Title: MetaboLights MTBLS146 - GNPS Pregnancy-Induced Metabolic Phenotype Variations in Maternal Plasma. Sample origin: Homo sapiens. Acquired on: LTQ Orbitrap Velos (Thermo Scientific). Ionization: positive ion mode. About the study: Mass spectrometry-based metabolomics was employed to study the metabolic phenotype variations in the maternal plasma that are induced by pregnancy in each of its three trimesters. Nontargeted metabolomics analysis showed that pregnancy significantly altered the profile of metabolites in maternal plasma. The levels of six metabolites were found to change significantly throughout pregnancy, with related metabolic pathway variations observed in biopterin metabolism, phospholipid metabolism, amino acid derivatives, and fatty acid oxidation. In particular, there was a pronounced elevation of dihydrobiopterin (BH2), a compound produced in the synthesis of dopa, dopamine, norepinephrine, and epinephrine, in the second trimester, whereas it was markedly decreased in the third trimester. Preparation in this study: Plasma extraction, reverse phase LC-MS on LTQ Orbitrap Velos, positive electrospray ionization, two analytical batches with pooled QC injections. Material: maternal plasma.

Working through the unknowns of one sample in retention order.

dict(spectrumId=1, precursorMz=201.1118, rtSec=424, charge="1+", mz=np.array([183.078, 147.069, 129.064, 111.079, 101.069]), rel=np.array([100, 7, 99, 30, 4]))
Tentative composition C10H17O4+. This scan alone may not settle the call. Some main peaks are unassigned, so the spectrum may be mixed.

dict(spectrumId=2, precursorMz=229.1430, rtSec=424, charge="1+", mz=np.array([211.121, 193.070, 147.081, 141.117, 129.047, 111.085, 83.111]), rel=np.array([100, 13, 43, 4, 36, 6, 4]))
Tentative composition C12H21O4+. This scan alone may not settle the call. Some main peaks are unassigned, so the spectrum may be mixed.

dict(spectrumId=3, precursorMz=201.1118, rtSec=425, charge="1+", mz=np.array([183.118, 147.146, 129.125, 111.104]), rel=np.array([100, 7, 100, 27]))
Tentative composition C10H17O4+. This scan alone may not settle the call. Some main peaks are unassigned, so the spectrum may be mixed.

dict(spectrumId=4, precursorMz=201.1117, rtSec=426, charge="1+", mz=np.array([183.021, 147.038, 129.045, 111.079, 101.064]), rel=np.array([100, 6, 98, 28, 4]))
Tentative composition C10H17O4+. This scan alone may not settle the call. Some main peaks are unassigned, so the spectrum may be mixed.

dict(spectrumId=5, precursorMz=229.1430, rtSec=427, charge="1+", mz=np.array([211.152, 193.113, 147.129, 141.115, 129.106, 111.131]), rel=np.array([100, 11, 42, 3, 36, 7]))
Tentative composition C12H21O4+. This scan alone may not settle the call. Some main peaks are unassigned, so the spectrum may be mixed.

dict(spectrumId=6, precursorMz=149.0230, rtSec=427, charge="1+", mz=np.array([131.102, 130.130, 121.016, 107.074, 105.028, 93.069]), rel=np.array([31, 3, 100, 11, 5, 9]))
Tentative composition C8H5O3+. This scan alone may not settle the call. Some main peaks are unassigned, so the spectrum may be mixed.

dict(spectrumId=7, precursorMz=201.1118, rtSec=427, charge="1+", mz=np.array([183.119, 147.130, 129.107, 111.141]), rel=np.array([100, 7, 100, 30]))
Tentative composition C10H17O4+. This scan alone may not settle the call. Some main peaks are unassigned, so the spectrum may be mixed.

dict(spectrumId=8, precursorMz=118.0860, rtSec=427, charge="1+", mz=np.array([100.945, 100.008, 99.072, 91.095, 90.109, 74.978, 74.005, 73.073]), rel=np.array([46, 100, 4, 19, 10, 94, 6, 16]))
Tentative composition C5H12NO2+. Some main peaks are unassigned, so the spectrum may be mixed.

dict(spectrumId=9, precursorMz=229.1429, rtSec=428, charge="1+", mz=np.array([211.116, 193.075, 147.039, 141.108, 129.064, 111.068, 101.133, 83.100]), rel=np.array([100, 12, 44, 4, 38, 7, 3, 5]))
Tentative composition C12H21O4+. This scan alone may not settle the call. Some main peaks are unassigned, so the spectrum may be mixed.

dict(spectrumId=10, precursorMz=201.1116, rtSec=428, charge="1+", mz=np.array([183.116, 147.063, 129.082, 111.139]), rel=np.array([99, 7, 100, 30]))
Tentative composition C10H17O4+. This scan alone may not settle the call. Some main peaks are unassigned, so the spectrum may be mixed.

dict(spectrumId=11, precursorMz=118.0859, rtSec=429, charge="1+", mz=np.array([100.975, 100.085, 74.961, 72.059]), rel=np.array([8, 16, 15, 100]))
Tentative composition C5H12NO2+. Some main peaks are unassigned, so the spectrum may be mixed.

dict(spectrumId=12, precursorMz=229.1431, rtSec=429, charge="1+", mz=np.array([211.132, 193.090, 147.050, 141.115, 129.069, 111.060, 83.096]), rel=np.array([100, 12, 47, 4, 37, 8, 5]), assignment=["C12H19O3+ (loss of H2O)", "", "", "", "C10H9+", "", ""])
Tentative composition C12H21O4+. This scan alone may not settle the call. (p = 0.73)

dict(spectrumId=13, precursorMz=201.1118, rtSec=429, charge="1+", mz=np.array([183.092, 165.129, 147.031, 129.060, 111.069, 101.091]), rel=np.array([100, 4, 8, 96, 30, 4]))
Tentative composition C10H17O4+. This scan alone may not settle the call. Some main peaks are unassigned, so the spectrum may be mixed.

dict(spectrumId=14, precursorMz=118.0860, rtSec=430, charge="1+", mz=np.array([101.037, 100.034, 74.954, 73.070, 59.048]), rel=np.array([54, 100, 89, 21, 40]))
Tentative composition C5H12NO2+. Some main peaks are unassigned, so the spectrum may be mixed.

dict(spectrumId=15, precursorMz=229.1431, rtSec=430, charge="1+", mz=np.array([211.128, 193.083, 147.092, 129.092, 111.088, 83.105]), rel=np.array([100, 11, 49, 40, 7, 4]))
Tentative composition C12H21O4+. This scan alone may not settle the call. Some main peaks are unassigned, so the spectrum may be mixed.

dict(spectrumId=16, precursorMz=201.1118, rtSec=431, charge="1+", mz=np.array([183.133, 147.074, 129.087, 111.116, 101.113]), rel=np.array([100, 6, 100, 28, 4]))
Tentative composition C10H17O4+. This scan alone may not settle the call. Some main peaks are unassigned, so the spectrum may be mixed.

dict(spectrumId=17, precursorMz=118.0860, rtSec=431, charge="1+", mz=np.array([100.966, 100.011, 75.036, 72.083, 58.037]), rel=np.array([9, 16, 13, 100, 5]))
Composition C5H12NO2+; not identified further.

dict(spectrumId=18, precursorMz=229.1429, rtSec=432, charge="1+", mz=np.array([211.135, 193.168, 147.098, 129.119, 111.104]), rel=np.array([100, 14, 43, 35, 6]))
Tentative composition C12H21O4+. This scan alone may not settle the call.

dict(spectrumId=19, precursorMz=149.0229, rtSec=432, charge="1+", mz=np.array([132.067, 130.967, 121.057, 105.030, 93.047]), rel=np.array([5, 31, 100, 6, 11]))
Tentative composition C8H5O3+. This scan alone may not settle the call. Some main peaks are unassigned, so the spectrum may be mixed.

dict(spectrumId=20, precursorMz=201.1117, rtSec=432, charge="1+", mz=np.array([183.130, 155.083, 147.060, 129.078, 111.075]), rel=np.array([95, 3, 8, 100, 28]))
Tentative composition C10H17O4+. This scan alone may not settle the call. Some main peaks are unassigned, so the spectrum may be mixed.

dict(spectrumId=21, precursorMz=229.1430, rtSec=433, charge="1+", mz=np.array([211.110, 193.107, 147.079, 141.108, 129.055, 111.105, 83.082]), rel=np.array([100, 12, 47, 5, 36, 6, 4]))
Tentative composition C12H21O4+. This scan alone may not settle the call. Some main peaks are unassigned, so the spectrum may be mixed.

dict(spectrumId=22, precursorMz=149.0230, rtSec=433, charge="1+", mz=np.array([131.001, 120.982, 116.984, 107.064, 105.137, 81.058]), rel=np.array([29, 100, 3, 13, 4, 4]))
Tentative composition C8H5O3+. This scan alone may not settle the call. Some main peaks are unassigned, so the spectrum may be mixed.

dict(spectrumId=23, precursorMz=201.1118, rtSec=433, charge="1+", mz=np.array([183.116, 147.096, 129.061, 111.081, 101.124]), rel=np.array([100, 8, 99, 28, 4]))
Tentative composition C10H17O4+. This scan alone may not settle the call. Some main peaks are unassigned, so the spectrum may be mixed.

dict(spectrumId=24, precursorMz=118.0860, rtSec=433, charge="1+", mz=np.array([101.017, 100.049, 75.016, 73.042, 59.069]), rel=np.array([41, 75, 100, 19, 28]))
Tentative composition C5H12NO2+. Some main peaks are unassigned, so the spectrum may be mixed.

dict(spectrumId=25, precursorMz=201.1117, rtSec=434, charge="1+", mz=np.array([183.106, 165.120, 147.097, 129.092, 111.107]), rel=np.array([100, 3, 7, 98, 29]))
Tentative composition C10H17O4+. This scan alone may not settle the call. Some main peaks are unassigned, so the spectrum may be mixed.

dict(spectrumId=26, precursorMz=229.1431, rtSec=435, charge="1+", mz=np.array([211.132, 193.139, 147.086, 141.115, 129.084, 111.068]), rel=np.array([100, 11, 44, 6, 36, 6]), assignment=["C12H19O3+ (loss of H2O)", "", "", "", "", ""])
Tentative composition C12H21O4+. This scan alone may not settle the call. (p = 0.73)

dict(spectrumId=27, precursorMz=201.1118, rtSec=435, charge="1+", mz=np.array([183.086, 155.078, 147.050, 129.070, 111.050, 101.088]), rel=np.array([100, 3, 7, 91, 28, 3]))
Tentative composition C10H17O4+. This scan alone may not settle the call. Some main peaks are unassigned, so the spectrum may be mixed.

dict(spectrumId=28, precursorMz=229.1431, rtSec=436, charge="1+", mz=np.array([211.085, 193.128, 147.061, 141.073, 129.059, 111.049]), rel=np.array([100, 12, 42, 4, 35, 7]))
Composition C12H21O4+; not identified further. This scan alone may not settle the call. Some main peaks are unassigned, so the spectrum may be mixed.

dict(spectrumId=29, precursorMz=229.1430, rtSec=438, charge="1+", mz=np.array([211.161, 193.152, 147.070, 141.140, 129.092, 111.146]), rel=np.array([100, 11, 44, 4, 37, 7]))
Composition C12H21O4+; not identified further. This scan alone may not settle the call. Some main peaks are unassigned, so the spectrum may be mixed.
